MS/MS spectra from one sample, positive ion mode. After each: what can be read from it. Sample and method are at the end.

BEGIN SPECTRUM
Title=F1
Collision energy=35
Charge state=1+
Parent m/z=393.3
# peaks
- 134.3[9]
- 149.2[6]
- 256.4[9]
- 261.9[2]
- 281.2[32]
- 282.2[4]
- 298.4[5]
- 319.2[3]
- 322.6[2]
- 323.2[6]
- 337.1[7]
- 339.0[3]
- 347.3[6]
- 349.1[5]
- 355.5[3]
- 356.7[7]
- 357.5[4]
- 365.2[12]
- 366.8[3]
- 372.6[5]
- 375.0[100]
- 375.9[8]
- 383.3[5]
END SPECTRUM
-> Tentative composition C22H42NaO4+. This spectrum alone may not be enough to confirm it. Retention 7.3 min.

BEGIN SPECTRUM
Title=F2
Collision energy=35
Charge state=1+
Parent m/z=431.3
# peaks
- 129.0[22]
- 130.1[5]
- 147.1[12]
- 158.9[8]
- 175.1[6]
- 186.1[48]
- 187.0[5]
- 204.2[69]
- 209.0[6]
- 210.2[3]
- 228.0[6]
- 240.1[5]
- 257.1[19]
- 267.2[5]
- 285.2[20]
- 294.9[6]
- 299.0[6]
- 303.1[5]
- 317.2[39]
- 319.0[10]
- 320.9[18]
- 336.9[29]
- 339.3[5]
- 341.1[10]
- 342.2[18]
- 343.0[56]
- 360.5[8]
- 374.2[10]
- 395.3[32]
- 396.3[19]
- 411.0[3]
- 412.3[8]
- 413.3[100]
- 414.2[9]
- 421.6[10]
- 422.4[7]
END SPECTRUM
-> Tentative composition C18H35N6O6+. This spectrum alone may not be enough to confirm it. Retention 17.5 min.

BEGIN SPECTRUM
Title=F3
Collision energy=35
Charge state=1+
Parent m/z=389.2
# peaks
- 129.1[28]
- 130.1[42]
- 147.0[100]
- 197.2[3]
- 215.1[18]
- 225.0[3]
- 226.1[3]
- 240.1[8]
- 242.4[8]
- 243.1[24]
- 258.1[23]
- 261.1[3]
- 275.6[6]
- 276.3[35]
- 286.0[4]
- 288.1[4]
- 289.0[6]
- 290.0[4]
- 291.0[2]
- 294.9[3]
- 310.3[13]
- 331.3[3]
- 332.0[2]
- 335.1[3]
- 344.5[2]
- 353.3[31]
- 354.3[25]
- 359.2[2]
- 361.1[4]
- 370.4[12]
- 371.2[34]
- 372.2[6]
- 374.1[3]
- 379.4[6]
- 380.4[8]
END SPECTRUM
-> Tentative composition C17H33N4O6+. This spectrum alone may not be enough to confirm it. Retention 18.8 min.

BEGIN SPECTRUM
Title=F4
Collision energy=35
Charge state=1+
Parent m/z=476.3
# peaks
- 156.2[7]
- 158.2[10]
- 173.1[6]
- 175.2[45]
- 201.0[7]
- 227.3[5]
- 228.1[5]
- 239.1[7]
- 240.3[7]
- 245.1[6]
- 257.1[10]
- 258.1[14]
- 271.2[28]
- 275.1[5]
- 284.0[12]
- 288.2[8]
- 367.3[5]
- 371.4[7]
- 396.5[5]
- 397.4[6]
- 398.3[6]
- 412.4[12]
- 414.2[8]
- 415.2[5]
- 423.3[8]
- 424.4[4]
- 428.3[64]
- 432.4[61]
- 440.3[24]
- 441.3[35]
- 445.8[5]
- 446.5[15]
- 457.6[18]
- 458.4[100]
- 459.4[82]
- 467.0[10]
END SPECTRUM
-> Tentative composition C23H43NO7P+. This spectrum alone may not be enough to confirm it. Retention 19.7 min.

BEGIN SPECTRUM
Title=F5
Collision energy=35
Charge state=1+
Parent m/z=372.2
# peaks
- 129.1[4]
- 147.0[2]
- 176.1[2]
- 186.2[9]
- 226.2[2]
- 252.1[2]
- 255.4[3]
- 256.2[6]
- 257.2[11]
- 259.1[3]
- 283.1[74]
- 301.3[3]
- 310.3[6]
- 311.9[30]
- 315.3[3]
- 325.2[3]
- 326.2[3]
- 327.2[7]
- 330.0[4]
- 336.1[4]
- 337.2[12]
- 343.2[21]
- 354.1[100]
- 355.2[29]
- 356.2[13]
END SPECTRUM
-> Tentative composition C15H26N5O6+. This spectrum alone may not be enough to confirm it. Retention 29.2 min.

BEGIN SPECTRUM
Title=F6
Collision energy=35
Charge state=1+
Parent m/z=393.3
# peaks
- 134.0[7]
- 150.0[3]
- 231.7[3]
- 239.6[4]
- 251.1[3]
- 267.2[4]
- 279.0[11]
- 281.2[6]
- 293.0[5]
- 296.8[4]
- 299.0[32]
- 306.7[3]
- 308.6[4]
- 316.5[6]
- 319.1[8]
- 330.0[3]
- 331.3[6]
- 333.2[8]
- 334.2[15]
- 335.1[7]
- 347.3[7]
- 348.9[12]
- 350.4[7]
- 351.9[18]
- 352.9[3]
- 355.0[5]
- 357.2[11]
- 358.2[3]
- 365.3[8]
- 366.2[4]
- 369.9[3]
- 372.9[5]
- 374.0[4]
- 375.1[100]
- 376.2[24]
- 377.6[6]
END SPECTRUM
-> Tentative composition C22H42NaO4+. This spectrum alone may not be enough to confirm it. Retention 51.6 min.

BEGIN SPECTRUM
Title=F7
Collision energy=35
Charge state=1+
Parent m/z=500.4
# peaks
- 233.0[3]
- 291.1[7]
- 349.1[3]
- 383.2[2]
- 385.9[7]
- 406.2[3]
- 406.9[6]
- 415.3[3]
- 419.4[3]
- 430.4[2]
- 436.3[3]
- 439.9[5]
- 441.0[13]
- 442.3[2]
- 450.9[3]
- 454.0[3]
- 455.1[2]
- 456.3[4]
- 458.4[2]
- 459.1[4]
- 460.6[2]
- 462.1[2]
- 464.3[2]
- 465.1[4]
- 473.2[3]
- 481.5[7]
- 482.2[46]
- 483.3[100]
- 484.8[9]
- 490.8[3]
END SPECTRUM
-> Tentative composition C24H54NO9+. This spectrum alone may not be enough to confirm it. Retention 52.6 min.

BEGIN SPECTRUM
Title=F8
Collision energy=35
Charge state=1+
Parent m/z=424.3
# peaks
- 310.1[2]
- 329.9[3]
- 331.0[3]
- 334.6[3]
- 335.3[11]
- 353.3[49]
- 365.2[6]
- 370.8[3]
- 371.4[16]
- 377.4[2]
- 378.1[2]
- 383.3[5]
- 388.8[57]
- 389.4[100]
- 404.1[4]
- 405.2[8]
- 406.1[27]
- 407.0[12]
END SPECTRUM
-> Tentative composition C24H42NO5+. This spectrum alone may not be enough to confirm it. Retention 55.8 min.

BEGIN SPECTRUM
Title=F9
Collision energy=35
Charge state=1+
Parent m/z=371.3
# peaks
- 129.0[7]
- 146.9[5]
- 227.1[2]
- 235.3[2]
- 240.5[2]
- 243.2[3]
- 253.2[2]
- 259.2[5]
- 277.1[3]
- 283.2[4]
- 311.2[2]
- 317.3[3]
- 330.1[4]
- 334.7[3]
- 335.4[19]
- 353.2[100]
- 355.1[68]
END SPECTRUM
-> Tentative composition C24H35O3+. This spectrum alone may not be enough to confirm it. The spectrum may be mixed. Retention 55.8 min.

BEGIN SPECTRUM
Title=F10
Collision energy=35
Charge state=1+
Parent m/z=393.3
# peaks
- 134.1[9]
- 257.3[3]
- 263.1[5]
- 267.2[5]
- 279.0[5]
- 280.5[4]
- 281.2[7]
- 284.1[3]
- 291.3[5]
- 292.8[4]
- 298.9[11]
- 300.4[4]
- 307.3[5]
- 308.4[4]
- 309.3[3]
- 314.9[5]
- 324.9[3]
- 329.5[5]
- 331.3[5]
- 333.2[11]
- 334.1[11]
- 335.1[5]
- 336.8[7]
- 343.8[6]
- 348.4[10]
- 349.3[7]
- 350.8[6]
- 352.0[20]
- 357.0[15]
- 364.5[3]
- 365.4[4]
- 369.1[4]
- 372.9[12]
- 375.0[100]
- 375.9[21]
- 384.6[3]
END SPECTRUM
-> Tentative composition C22H42NaO4+. This spectrum alone may not be enough to confirm it. Retention 57.4 min.

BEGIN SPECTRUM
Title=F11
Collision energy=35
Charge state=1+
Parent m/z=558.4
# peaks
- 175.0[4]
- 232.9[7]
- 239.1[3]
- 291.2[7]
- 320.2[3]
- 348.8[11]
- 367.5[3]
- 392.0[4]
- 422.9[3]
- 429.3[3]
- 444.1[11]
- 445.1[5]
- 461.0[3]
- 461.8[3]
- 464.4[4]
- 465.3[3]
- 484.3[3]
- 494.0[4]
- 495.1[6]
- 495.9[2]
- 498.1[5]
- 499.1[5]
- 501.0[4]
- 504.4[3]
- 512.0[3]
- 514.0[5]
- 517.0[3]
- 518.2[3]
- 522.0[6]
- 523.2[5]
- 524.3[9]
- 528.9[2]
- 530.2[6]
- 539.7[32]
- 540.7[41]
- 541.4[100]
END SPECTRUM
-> Tentative composition C27H60NO10+. This spectrum alone may not be enough to confirm it. Retention 57.5 min.

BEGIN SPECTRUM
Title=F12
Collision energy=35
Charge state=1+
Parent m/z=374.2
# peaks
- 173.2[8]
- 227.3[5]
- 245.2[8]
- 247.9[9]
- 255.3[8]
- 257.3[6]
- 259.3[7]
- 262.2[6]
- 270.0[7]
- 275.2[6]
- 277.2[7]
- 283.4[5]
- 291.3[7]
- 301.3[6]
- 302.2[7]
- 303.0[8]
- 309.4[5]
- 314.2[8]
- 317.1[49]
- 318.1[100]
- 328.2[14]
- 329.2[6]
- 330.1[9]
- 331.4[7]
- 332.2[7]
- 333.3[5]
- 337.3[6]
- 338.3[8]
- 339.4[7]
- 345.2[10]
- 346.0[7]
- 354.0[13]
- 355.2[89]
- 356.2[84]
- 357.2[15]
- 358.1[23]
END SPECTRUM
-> Tentative composition C19H29NNaO5+. This spectrum alone may not be enough to confirm it. Retention 58.2 min.

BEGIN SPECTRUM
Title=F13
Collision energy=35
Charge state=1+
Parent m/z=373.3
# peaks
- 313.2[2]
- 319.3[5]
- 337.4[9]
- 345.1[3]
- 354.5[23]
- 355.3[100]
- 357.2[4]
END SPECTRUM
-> Tentative composition C24H37O3+. This spectrum alone may not be enough to confirm it. Retention 58.4 min.

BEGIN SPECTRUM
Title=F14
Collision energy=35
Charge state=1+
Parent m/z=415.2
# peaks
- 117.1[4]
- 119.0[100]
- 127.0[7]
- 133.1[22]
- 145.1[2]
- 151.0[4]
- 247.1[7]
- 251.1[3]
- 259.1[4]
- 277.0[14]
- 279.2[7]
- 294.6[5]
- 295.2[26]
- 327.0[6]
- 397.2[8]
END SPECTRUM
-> Tentative composition C24H31O6+. This spectrum alone may not be enough to confirm it. Retention 58.7 min.

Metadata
Species: Homo sapiens
Instrument: Thermo LTQ XL
Material: sweat
Method: gel loaded with 2ug_Protein
Fraction: gel slice N
Treatment: exercise on treadmill
Sample metadata: chromatography: Reversed phase; Easy-Spray PepMap 50µm x 150µm, 100Å, 2µm
Data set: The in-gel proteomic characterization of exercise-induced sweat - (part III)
